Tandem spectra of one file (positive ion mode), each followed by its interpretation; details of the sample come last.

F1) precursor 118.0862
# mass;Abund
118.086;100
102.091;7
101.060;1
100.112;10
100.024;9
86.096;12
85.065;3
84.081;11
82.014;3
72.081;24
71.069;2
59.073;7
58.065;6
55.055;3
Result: Composition C5H12NO2+; not identified further. tR 0.2 min.

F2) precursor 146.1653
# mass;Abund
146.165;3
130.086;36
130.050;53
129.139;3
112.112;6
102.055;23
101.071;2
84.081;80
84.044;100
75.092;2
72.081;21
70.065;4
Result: Composition C7H20N3+; not identified further. Much of the strong signal is not assigned to this ion. tR 0.2 min.

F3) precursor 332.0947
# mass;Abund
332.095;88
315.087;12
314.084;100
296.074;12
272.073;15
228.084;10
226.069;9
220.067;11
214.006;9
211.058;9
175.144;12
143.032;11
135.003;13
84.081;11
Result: Tentatively N-acetylneuraminate, CC(=O)NC1C(O)CC(O)(C(=O)O)OC1C(O)C(O)CO (C11H19NO9, [M+Na]+). tR 0.3 min.
Chance of each structure for C11H19NO9 [M+Na]+: N-acetylneuraminate, CC(=O)NC1C(O)CC(O)(C(=O)O)OC1C(O)C(O)CO 0.61; CC(=O)NC1CC(O)(C(=O)O)OC(C(O)C(O)CO)C1O 0.03; something else 0.36
Peak formulas, by exact mass: 332.095 C11H19NNaO9+ (precursor); 314.084 C11H17NNaO8+ (loss of H2O); 228.084 C8H15NNaO5+; 226.069 C8H13NNaO5+; 211.058 C8H12NaO5+; 143.032 C4H8NaO4+; 84.081 C5H10N+

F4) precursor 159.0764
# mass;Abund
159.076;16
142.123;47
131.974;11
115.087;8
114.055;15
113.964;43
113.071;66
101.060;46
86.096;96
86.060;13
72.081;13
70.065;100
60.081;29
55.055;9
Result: Ion C6H11N2O3+, likely [M+H]+ of C6H10N2O3; structure open. tR 0.3 min.
Peak formulas, by exact mass: 159.076 C6H11N2O3+ (precursor); 115.087 C5H11N2O+ (loss of CO2); 114.055 C5H8NO2+ (loss of CH3NO); 113.071 C5H9N2O+ (loss of CH2O2); 101.060 C5H9O2+ (loss of CH2N2O); 86.060 C4H8NO+ (loss of C2H3NO2); 72.081 C4H10N+ (loss of C2HNO3); 70.065 C4H8N+ (loss of C2H3NO3); 60.081 C3H10N+ (loss of C3HNO3); 55.055 C4H7+

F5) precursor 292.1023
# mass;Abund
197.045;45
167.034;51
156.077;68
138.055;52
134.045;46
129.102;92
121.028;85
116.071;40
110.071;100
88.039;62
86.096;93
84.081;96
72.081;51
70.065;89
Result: Ion C11H18NO8+, likely [M+H]+ of C11H17NO8; structure open. tR 0.3 min.
Chance of each structure: 5-N-Acetyl-2-deoxy-2,3-didehydro-neuraminic acid, CC(=O)NC1C(O)C=C(C(=O)O)OC1C(O)C(O)CO as [M+H]+ 0.27; N-acetylneuraminate, CC(=O)NC1C(O)CC(O)(C(=O)O)OC1C(O)C(O)CO as [M+H-H2O]+ 0.08; CC(=O)NC1C2CC(O)(OC1C(O)C(O)CO)C(=O)O2 as [M+H]+ 0.06; CC(=O)NC1C(CC(=O)C(=O)O)OC(CO)C(O)C1O as [M+H]+ 0.03; CC(=O)NC1C=C(C(=O)O)OC(C(O)C(O)CO)C1O as [M+H]+ 0.03; something else 0.53
Peak formulas, by exact mass: 197.045 C9H9O5+ (loss of C2H9NO3); 167.034 C8H7O4+; 138.055 C7H8NO2+; 134.045 C4H8NO4+; 121.028 C7H5O2+; 116.071 C5H10NO2+; 88.039 C3H6NO2+; 86.096 C5H12N+; 84.081 C5H10N+; 72.081 C4H10N+; 70.065 C4H8N+

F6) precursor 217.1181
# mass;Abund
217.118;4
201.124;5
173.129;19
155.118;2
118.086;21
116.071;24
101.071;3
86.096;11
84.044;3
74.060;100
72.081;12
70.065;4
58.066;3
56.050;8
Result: Likely H-thr-pro-oh, CC(O)C(N)C(=O)N1CCCC1C(=O)O or a close isomer (C9H16N2O4, [M+H]+). tR 0.3 min.
Chance of each structure for C9H16N2O4 [M+H]+: H-thr-pro-oh, CC(O)C(N)C(=O)N1CCCC1C(=O)O 0.70; something else 0.30
Peak formulas, by exact mass: 217.118 C9H17N2O4+ (precursor); 173.129 C8H17N2O2+ (loss of CO2); 118.086 C5H12NO2+ (loss of C4H5NO2); 116.071 C5H10NO2+; 86.096 C5H12N+; 74.060 C3H8NO+; 72.081 C4H10N+; 56.050 C3H6N+

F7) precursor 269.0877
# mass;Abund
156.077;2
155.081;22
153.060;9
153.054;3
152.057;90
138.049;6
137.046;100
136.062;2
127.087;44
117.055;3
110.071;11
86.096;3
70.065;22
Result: Tentatively Inosine, O=c1nc[nH]c2c1ncn2C1OC(CO)C(O)C1O (C10H12N4O5, [M+H]+). tR 0.4 min.
Chance of each structure for C10H12N4O5 [M+H]+: Inosine, O=c1nc[nH]c2c1ncn2C1OC(CO)C(O)C1O 0.67; Allopurinol riboside, OCC1OC(n2ncc3c(O)ncnc32)C(O)C1O 0.04; something else 0.29
Peak formulas, by exact mass: 155.081 C7H11N2O2+; 137.046 C5H5N4O+; 127.087 C6H11N2O+; 110.071 C5H8N3+; 70.065 C4H8N+

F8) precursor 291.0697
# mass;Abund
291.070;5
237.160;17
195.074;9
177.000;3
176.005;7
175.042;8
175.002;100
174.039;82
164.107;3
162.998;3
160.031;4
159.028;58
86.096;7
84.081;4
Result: [M+Na]+ of C10H12N4O5, probably Inosine, O=c1nc[nH]c2c1ncn2C1OC(CO)C(O)C1O. tR 0.4 min.
Chance of each structure for C10H12N4O5 [M+Na]+: Inosine, O=c1nc[nH]c2c1ncn2C1OC(CO)C(O)C1O 0.84; something else 0.16
Peak formulas, by exact mass: 291.070 C10H12N4NaO5+ (precursor); 195.074 C7H12N2NaO3+ (loss of C3N2O2); 174.039 C4H6N4O4+•; 159.028 C5H4N4NaO+; 84.081 C5H10N+

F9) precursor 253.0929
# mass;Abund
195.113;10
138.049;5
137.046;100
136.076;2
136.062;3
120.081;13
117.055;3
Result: [M+H]+ of C10H12N4O4; a weak lead is Deoxyinosine, O=c1[nH]cnc2c1ncn2C1CC(O)C(CO)O1 or something close to it. tR 0.4 min.
Chance of each structure for C10H12N4O4 [M+H]+: Deoxyinosine, O=c1[nH]cnc2c1ncn2C1CC(O)C(CO)O1 0.17; O=c1[nH]cnc2c1ncn2C1COC(CO)C1O 0.03; something else 0.80
Peak formulas, by exact mass: 137.046 C5H5N4O+; 120.081 C8H10N+

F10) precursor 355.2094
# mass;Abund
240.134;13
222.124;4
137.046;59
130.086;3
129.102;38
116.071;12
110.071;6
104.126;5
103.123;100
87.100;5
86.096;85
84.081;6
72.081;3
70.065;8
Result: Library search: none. No confident formula. Small ions: 137.046 C5H5N4O+, 129.102 C6H13N2O+, 116.071 C5H10NO2+, 110.071 C5H8N3+, 103.123 C5H15N2+, 86.096 C5H12N+, 84.081 C5H10N+, 70.065 C4H8N+. Possible markers: 86.096 (leucine or isoleucine immonium). tR 0.4 min.

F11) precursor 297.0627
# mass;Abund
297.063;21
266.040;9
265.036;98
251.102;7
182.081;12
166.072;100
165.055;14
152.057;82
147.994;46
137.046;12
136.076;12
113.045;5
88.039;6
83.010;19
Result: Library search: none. No confident formula. Neutral losses: CH4O to 265.036. Small ions: 166.072 C6H8N5O+, 136.076 C8H10NO+, 88.039 C3H6NO2+. tR 0.5 min.

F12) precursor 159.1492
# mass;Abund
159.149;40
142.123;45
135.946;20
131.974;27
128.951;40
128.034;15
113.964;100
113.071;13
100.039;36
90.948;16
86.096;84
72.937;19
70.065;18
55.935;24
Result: [M+H]+ of C8H18N2O, probably C3:0 Cadaverine, CCC(=O)NCCCCCN. Much of the strong signal is not assigned to this ion. tR 0.5 min.

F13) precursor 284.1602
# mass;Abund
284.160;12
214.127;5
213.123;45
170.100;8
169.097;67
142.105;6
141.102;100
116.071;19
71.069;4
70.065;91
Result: Likely Ala-Pro-Pro, CC(N)C(=O)N1CCCC1C(=O)N1CCCC1C(=O)O or a close isomer (C13H21N3O4, [M+H]+). tR 0.6 min.
Chance of each structure for C13H21N3O4 [M+H]+: Ala-Pro-Pro, CC(N)C(=O)N1CCCC1C(=O)N1CCCC1C(=O)O 0.78; something else 0.22
Peak formulas, by exact mass: 284.160 C13H22N3O4+ (precursor); 213.123 C10H17N2O3+ (loss of C3H5NO); 169.097 C8H13N2O2+; 141.102 C7H13N2O+; 116.071 C5H10NO2+; 70.065 C4H8N+

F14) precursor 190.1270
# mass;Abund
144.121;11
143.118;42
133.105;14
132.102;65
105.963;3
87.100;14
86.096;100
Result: Ion C8H17N2O3+, likely [M+H]+ of C8H16N2O3; structure open. Class: Carboxylic acids and derivatives. The selected precursor is its M+1 isotope peak. tR 0.7 min.

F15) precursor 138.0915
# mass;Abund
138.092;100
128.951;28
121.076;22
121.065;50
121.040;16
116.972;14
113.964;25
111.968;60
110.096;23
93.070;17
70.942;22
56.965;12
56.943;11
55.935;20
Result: Composition C8H12NO+; not identified further. This scan alone may not settle the call. tR 0.7 min.

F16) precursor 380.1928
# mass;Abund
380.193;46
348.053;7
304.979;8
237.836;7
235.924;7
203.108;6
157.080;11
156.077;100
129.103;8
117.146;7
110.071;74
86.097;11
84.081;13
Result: Best ion formula, uncertain: C17H26N5O5+. tR 0.8 min.
Peak formulas, by exact mass: 380.193 C17H26N5O5+ (precursor); 156.077 C6H10N3O2+; 129.103 C6H13N2O+; 110.071 C5H8N3+; 86.097 C5H12N+; 84.081 C5H10N+

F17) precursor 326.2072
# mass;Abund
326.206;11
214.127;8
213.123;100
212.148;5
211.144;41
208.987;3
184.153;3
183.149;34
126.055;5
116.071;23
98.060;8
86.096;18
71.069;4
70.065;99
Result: [M+H]+ of C16H27N3O4; a weak lead is Ile-Pro-Pro, CCC(C)C(N)C(=O)N1CCCC1C(=O)N1CCCC1C(=O)O or something close to it. tR 0.8 min.
Chance of each structure for C16H27N3O4 [M+H]+: Ile-Pro-Pro, CCC(C)C(N)C(=O)N1CCCC1C(=O)N1CCCC1C(=O)O 0.56; Leu-Pro-Pro, CC(C)CC(N)C(=O)N1CCCC1C(=O)N1CCCC1C(=O)O 0.13; something else 0.31
Peak formulas, by exact mass: 326.206 C16H28N3O4+ (precursor); 213.123 C10H17N2O3+; 211.144 C11H19N2O2+; 183.149 C10H19N2O+; 126.055 C6H8NO2+; 116.071 C5H10NO2+; 98.060 C5H8NO+; 86.096 C5H12N+; 70.065 C4H8N+

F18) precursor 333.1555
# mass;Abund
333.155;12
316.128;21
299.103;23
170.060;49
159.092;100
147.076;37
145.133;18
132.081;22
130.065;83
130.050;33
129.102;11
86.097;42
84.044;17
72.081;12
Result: [M+H]+ of C16H20N4O4; a weak lead is tryptophylglutamine, NC(=O)CCC(NC(=O)C(N)Cc1c[nH]c2ccccc12)C(=O)O or something close to it. tR 0.8 min.
Chance of each structure for C16H20N4O4 [M+H]+: tryptophylglutamine, NC(=O)CCC(NC(=O)C(N)Cc1c[nH]c2ccccc12)C(=O)O 0.53; Tryptophyl-Gamma-glutamate, NC(CCC(=O)NC(=O)C(N)Cc1c[nH]c2ccccc12)C(=O)O 0.03; something else 0.44
Peak formulas, by exact mass: 333.155 C16H21N4O4+ (precursor); 316.128 C16H18N3O4+ (loss of NH3); 170.060 C11H8NO+; 159.092 C10H11N2+; 147.076 C5H11N2O3+; 132.081 C9H10N+; 130.065 C9H8N+; 130.050 C5H8NO3+; 129.102 C6H13N2O+; 86.097 C5H12N+; 84.044 C4H6NO+; 72.081 C4H10N+

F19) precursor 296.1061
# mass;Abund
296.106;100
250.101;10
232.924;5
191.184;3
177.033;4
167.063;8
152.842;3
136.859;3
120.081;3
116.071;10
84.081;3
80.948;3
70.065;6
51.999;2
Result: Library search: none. Candidate ion formulas, none certain: C13H18N3O3S+ (score 0.94, explains 56%). Top candidate: [M+H]+ of C13H17N3O3S. Assuming C13H18N3O3S+: fragment formulas: 250.101 C12H16N3OS+, 177.033 C5H9N2O3S+, 167.063 C8H11N2S+, 120.081 C8H10N+, 116.071 C5H10NO2+, 84.081 C5H10N+, 70.065 C4H8N+. Neutral losses: CH2O2 to 250.101, C5H7NO3 to 167.063. tR 0.8 min.

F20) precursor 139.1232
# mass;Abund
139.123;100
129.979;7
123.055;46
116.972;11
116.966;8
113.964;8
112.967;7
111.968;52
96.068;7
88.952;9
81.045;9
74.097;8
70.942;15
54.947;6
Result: Composition C8H15N2+; not identified further. This scan alone may not settle the call. Much of the strong signal is not assigned to this ion. tR 0.8 min.

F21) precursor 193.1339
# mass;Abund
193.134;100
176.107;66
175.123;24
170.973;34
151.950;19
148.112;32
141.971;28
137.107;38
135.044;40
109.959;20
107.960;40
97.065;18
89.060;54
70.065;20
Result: Best ion formula, uncertain: C11H17N2O+. Another ion of the same compound would help confirm this. tR 0.8 min.

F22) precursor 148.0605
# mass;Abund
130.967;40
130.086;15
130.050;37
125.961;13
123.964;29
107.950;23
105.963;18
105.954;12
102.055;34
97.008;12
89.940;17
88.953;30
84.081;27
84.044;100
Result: [M+H]+ of C5H9NO4: glutamic acid, NC(CCC(=O)O)C(=O)O. tR 0.9 min.

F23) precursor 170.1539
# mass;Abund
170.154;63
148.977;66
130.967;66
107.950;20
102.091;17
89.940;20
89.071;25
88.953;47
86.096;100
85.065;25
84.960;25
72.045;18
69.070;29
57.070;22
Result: Ion C10H20NO+, likely [M+H]+ of C10H19NO; structure open. Much of the strong signal is not assigned to this ion. tR 1.0 min.

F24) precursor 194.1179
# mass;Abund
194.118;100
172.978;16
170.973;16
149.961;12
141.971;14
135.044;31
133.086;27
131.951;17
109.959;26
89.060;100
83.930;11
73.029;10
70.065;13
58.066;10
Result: Best ion formula, uncertain: C11H16NO2+. This spectrum alone may not be enough to confirm it. tR 1.1 min.
Peak formulas, by exact mass: 194.118 C11H16NO2+ (precursor); 135.044 C8H7O2+ (loss of C3H9N); 73.029 C3H5O2+; 70.065 C4H8N+; 58.066 C3H8N+

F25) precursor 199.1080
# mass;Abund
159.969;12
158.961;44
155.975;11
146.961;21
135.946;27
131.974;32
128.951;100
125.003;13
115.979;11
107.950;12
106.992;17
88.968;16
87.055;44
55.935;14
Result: Best ion formula, uncertain: C9H15N2O3+. Another ion of the same compound would help confirm this. Much of the strong signal is not assigned to this ion. tR 1.1 min.

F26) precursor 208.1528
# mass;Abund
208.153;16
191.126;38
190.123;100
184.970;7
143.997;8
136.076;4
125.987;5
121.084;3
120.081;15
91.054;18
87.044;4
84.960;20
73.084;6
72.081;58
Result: Ion C12H19N2O+, likely [M+H]+ of C12H18N2O; structure open. Class: Benzene and substituted derivatives. The selected precursor is its M+1 isotope peak. tR 1.2 min.

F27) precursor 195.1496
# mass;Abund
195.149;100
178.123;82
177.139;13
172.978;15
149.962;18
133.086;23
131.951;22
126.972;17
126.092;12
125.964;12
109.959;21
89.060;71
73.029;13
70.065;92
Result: Best ion formula, uncertain: C11H19N2O+. This spectrum alone may not be enough to confirm it. tR 1.4 min.

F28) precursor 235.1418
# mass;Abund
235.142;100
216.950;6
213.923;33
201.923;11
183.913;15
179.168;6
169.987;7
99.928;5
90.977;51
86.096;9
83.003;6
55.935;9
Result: Best ion formula, uncertain: C11H20N2NaO2+. Another ion of the same compound would help confirm this. Much of the strong signal is not assigned to this ion. tR 1.4 min.

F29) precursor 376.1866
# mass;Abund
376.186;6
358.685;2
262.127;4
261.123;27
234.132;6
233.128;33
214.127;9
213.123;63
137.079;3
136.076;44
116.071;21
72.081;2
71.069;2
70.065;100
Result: Likely Tyr-Pro-Pro, NC(Cc1ccc(O)cc1)C(=O)N1CCCC1C(=O)N1CCCC1C(=O)O or a close isomer (C19H25N3O5, [M+H]+). Class: Polypeptides. tR 1.4 min.
Chance of each structure for C19H25N3O5 [M+H]+: Tyr-Pro-Pro, NC(Cc1ccc(O)cc1)C(=O)N1CCCC1C(=O)N1CCCC1C(=O)O 0.75; something else 0.25
Peak formulas, by exact mass: 376.186 C19H26N3O5+ (precursor); 261.123 C14H17N2O3+; 233.128 C13H17N2O2+; 213.123 C10H17N2O3+; 136.076 C8H10NO+; 116.071 C5H10NO2+; 70.065 C4H8N+

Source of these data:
Organism or sample type: Homo sapiens
Mass spectrometer: Q Exactive
Study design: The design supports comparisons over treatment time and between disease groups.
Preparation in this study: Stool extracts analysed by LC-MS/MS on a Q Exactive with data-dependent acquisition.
Clinical group: ulcerative colitis
Material: feces
Time: week 2
Data set: Untargeted Metabolomics Samples UCSD
MassIVE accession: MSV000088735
